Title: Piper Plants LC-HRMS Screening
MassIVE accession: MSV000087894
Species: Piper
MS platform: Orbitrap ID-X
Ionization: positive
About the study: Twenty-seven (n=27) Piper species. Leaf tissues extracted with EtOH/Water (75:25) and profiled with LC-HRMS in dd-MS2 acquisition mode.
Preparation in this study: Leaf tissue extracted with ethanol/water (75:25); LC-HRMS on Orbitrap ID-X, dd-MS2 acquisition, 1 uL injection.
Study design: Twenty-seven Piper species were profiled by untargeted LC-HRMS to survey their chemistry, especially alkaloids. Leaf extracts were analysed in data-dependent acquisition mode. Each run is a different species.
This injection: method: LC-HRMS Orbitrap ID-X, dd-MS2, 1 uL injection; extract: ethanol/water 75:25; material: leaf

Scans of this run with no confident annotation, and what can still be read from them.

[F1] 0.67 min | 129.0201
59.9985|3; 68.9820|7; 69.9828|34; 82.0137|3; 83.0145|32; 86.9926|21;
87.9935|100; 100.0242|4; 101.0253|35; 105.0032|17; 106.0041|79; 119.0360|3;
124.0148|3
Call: Precursor loses CO to 101.0253, CH2O2 to 83.0145.

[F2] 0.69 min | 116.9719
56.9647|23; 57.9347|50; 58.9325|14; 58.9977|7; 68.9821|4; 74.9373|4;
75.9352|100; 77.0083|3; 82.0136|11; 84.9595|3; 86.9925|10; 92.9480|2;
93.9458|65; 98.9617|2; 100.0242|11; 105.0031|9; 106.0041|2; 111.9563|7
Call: Reads as inorganic or metal-containing ion.

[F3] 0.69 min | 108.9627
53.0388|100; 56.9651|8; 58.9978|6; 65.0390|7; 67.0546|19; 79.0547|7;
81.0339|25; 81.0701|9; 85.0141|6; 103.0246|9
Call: Unassigned.

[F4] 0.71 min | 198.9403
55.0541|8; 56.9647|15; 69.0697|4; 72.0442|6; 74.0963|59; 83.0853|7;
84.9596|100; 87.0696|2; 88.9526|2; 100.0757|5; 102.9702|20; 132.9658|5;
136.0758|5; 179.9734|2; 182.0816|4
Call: Unassigned.

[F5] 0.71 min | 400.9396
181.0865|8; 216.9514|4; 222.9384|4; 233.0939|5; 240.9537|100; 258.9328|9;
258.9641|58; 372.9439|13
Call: Reads as inorganic or metal-containing ion.

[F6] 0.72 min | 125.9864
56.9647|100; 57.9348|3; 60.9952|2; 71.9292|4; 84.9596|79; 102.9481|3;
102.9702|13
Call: Reads as calcium adduct ion (CaC3H4NO2+).

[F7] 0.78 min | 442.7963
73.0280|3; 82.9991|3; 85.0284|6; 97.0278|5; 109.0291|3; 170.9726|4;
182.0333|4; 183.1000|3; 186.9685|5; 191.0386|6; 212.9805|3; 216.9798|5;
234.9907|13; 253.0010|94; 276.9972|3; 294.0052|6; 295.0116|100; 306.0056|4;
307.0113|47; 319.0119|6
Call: Reads as inorganic or metal-containing ion. This scan alone may not settle the call.

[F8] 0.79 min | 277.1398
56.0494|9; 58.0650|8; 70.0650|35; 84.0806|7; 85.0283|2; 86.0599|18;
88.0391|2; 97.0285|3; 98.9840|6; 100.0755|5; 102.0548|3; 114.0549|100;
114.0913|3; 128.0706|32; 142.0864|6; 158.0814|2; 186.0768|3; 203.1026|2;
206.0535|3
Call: Ion formula probably C11H21N2O6+.
Fragment ions: 142.0864: C7H12NO2+; 128.0706: C6H10NO2+; 114.0549: C5H8NO2+; 100.0755: C5H10NO+; 86.0599: C4H8NO+; 84.0806: C5H10N+; 70.0650: C4H8N+; 58.0650: C3H8N+; 56.0494: C3H6N+

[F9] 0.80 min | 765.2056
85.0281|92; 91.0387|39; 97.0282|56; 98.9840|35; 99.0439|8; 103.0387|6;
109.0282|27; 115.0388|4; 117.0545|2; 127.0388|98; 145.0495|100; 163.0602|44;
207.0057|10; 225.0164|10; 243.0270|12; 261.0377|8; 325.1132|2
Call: Small ions: 163.0602 C6H11O5+, 145.0495 C6H9O4+, 127.0388 C6H7O3+, 109.0282 C6H5O2+, 103.0387 C4H7O3+, 99.0439 C5H7O2+, 97.0282 C5H5O2+, 91.0387 C3H7O3+, 85.0281 C4H5O2+. Possible markers: 163.0602 (hexose oxonium).

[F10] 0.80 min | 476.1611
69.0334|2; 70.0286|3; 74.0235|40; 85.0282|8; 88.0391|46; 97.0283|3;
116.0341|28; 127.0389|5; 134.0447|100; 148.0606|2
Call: Small ions: 127.0389 C6H7O3+, 116.0341 C4H6NO3+, 88.0391 C3H6NO2+, 85.0282 C4H5O2+, 74.0235 C2H4NO2+. Tentative formulas, best first: C29H22N3O4+ (score 0.15, explains 95%).

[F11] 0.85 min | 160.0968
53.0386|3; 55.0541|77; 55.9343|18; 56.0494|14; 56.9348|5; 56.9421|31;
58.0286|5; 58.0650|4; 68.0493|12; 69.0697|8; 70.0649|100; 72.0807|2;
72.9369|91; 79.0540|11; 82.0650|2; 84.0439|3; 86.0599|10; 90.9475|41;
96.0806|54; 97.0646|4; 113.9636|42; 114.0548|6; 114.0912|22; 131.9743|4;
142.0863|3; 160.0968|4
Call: Ion C7H14NO3+, likely [M+H]+ of C7H13NO3; structure open.
Fragment ions: 160.0968: precursor; 114.0912: C6H12NO+; 114.0548: C5H8NO2+; 97.0646: C6H9O+; 96.0806: C6H10N+; 86.0599: C4H8NO+; 79.0540: C6H7+; 70.0649: C4H8N+; 69.0697: C5H9+; 68.0493: C4H6N+; 58.0286: C2H4NO+; 56.0494: C3H6N+; 55.0541: C4H7+

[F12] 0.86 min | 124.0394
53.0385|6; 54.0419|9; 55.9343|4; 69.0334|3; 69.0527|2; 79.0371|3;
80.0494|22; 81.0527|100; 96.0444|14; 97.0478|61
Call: The ion is C6H6NO2+. Much of the strong signal is not assigned to this ion.

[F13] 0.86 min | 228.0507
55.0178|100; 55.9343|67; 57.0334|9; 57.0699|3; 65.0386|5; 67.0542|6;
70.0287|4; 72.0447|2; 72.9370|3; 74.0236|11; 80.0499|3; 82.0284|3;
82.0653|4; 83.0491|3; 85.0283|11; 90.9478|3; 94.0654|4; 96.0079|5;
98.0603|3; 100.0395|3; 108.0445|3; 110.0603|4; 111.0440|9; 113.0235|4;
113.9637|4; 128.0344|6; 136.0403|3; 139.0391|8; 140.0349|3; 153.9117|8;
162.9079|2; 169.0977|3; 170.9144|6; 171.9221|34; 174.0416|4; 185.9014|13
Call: Ion formula probably C9H10NO6+.
Fragment ions: 139.0391: C7H7O3+; 128.0344: C5H6NO3+; 113.0235: C5H5O3+; 111.0440: C6H7O2+; 96.0079: C4H2NO2+; 85.0283: C4H5O2+; 74.0236: C2H4NO2+; 70.0287: C3H4NO+; 67.0542: C5H7+; 65.0386: C5H5+; 57.0334: C3H5O+; 55.0178: C3H3O+

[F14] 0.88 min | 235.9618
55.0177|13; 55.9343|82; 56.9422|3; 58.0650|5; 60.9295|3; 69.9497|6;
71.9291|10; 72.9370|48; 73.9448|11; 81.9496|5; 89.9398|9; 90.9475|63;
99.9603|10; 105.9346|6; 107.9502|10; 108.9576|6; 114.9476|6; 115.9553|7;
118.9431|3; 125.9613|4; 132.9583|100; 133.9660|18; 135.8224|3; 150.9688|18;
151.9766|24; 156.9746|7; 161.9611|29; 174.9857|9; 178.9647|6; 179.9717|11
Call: Reads as inorganic or metal-containing ion.

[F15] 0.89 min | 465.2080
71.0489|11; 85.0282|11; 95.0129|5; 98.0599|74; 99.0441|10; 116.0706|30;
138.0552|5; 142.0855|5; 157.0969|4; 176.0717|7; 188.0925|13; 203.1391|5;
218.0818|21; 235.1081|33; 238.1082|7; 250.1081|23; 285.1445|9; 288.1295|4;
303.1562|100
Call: The ion is C19H33N2O11+.
Fragment ions: 285.1445: C13H21N2O5+; 250.1081: C13H16NO4+; 235.1081: C12H15N2O3+; 218.0818: C12H12NO3+; 203.1391: C9H19N2O3+; 142.0855: C7H12NO2+; 138.0552: C7H8NO2+; 116.0706: C5H10NO2+; 99.0441: C5H7O2+; 98.0599: C5H8NO+; 95.0129: C5H3O2+; 85.0282: C4H5O2+; 71.0489: C4H7O+

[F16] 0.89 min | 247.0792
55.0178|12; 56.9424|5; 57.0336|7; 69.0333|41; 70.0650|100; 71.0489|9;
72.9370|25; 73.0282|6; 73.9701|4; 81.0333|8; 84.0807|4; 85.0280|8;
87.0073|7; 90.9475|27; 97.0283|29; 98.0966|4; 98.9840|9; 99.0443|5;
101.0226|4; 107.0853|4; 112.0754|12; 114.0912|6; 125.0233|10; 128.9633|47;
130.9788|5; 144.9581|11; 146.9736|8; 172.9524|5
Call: Small ions: 112.0754 C6H10NO+, 97.0283 C5H5O2+, 87.0073 C3H3O3+, 85.0280 C4H5O2+, 81.0333 C5H5O+, 73.0282 C3H5O2+, 71.0489 C4H7O+, 70.0650 C4H8N+, 69.0333 C4H5O+, 57.0336 C3H5O+, 55.0178 C3H3O+. Possible markers: 70.0650 (proline immonium).
